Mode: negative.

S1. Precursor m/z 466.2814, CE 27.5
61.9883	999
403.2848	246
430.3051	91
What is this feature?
Ion formula probably C25H40NO7-. Confidence 0.73.

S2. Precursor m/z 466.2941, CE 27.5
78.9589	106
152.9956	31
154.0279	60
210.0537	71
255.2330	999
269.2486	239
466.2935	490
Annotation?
Assigned ions: 269.2486 C17H33O2-, 255.2330 C16H31O2-. C22H45NO7P-; most likely C22H46NO7P as [M-H]-. No structure assigned. Likely class: Glycerophospholipids. Confidence 0.77.

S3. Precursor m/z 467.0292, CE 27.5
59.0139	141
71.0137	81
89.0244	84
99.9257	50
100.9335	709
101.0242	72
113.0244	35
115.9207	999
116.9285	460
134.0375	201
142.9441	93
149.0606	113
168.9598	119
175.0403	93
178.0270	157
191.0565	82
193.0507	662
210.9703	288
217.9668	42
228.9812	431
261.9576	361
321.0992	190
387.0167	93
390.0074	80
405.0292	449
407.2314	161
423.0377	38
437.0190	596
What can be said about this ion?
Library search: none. No confident formula. Precursor loses CH2O to 437.0190. Low-mass fragments fit 89.0244 C3H5O3-, 71.0137 C3H3O2-, 59.0139 C2H3O2-.

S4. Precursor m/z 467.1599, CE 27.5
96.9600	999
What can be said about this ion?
Ion formula probably C19H31O11S-. Confidence 0.60.

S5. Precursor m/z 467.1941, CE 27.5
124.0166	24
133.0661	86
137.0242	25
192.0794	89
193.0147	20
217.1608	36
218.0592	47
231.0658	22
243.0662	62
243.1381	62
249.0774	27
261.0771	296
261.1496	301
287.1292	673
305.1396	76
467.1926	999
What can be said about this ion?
Fragment formulas: 261.1496 C16H21O3-, 261.0771 C14H13O5-, 133.0661 C9H9O-. Ion formula probably C24H27N4O6-. Confidence 0.79.

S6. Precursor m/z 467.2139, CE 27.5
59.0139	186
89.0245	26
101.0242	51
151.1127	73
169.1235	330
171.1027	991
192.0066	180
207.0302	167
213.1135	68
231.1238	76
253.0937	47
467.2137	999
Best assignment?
Main product ions: 207.0302 C10H7O5-, 171.1027 C9H15O3-, 169.1235 C10H17O2-, 59.0139 C2H3O2-. Tentatively the lipid MGMG 11:1;O3 (C20H36O12, [M-H]-). Confidence 0.58.

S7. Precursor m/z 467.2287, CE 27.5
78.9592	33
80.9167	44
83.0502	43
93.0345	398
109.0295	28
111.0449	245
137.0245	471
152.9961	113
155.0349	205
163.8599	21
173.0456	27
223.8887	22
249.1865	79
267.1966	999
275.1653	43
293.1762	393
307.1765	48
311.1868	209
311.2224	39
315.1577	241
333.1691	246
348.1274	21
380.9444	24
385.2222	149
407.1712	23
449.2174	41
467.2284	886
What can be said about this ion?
Assigned ions: 267.1966 C16H27O3-, 137.0245 C7H5O3-, 93.0345 C6H5O-. Ion formula probably C24H35O9-. Confidence 0.88.

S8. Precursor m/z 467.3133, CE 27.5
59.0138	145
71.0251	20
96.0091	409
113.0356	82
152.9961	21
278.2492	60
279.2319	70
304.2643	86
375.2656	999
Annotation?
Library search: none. Formula candidates: C25H43N2O6- (87% of fragment height). Under C25H43N2O6-: peaks explained: 375.2656 C22H35N2O3-, 304.2643 C20H34NO-, 96.0091 C4H2NO2-, 59.0138 C2H3O2-.

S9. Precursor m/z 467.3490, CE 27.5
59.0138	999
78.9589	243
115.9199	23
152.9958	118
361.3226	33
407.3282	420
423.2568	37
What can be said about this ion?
Fragments: 407.3282 C24H43N2O3-, 59.0138 C2H3O2-. Ion formula probably C26H47N2O5-. Confidence 0.74.

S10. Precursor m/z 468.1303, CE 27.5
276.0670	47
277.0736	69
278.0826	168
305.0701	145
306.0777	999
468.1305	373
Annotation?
Peaks explained: 306.0777 C18H12NO4-, 278.0826 C17H12NO3-, 276.0670 C17H10NO3-. C24H22NO9-; most likely C24H23NO9 as [M-H]-. No structure assigned. Confidence 0.80.

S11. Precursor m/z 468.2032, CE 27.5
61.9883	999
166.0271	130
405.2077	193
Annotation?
Ion formula probably C26H30NO7-. Confidence 0.51.

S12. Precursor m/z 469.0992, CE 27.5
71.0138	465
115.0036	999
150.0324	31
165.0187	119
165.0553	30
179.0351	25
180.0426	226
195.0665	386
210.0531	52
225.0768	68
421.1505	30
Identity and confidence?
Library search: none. No confident formula. Low-mass fragments fit 115.0036 C4H3O4-, 71.0138 C3H3O2-.

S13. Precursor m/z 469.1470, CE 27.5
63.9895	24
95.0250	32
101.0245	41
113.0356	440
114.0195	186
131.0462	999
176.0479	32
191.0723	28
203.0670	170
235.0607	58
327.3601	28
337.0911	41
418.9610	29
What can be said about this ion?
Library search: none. Formula candidates: C20H25N2O11- (83% of fragment height); C21H29N2O6S2- (88% of fragment height). If right, neutral C20H26N2O11, [M-H]-. Low-mass fragments fit 114.0195 C4H4NO3-, 113.0356 C4H5N2O2-.

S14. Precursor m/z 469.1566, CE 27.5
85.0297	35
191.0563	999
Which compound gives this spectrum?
Ion formula probably C18H29O14-. Confidence 0.61.

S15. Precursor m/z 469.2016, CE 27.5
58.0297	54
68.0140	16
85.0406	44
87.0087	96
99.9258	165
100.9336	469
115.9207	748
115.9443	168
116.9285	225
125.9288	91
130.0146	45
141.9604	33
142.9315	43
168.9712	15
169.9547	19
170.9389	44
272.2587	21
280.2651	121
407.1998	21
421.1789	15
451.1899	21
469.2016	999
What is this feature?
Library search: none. No confident formula. Low-mass fragments fit 87.0087 C3H3O3-, 85.0406 C3H5N2O-, 58.0297 C2H4NO-.

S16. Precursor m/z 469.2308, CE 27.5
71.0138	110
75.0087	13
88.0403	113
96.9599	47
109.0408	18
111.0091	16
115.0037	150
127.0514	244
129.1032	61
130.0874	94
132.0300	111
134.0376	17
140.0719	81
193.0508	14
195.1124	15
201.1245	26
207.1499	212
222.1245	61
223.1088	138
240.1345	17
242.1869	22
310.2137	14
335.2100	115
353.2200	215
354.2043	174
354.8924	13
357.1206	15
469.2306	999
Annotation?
Main product ions: 353.2200 C17H29N4O4-, 127.0514 C5H7N2O2-. Ion formula probably C21H33N4O8-. Confidence 0.65.

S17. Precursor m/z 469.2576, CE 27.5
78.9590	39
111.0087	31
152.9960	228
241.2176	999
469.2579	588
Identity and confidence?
Main product ions: 241.2176 C15H29O2-, 152.9960 C3H6O5P-. Likely the lipid LPG 15:0 (C21H43O9P, [M-H]-). Confidence 0.80.

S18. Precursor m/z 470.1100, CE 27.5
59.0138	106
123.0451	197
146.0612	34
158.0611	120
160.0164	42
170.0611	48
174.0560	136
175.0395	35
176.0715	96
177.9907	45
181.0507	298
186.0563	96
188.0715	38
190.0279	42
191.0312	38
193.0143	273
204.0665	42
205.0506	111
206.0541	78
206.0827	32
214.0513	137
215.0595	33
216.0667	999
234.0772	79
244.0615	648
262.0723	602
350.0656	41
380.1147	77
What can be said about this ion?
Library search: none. Formula candidates: C23H20NO10- (97% of fragment height); C24H24NO5S2- (97% of fragment height). If right, neutral C23H21NO10, [M-H]-. Under C23H20NO10-: main product ions: 262.0723 C13H12NO5-, 244.0615 C13H10NO4-, 216.0667 C12H10NO3-, 193.0143 C9H5O5-, 181.0507 C9H9O4-, 123.0451 C7H7O2-.

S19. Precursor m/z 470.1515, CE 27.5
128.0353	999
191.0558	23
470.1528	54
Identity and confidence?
Ion formula probably C17H28NO14-. Confidence 0.83.
Chance of each structure for C17H29NO14 [M-H]-: NC(CCC(=O)OCC1OC(OC2(CO)OC(CO)C(O)C2O)C(O)C(O)C1O)C(=O)O, p=11% | NC(CCC(=O)OCC1OC(OC2C(CO)OC(O)C(O)C2O)C(O)C(O)C1O)C(=O)O, p=9% | NC(CCC(=O)OCC1(OC2OC(CO)C(O)C(O)C2O)OC(CO)C(O)C1O)C(=O)O, p=9% | none of these, p=71%

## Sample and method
Species named by the depositors: Coptis chinensis
MS platform: Q Exactive
Project: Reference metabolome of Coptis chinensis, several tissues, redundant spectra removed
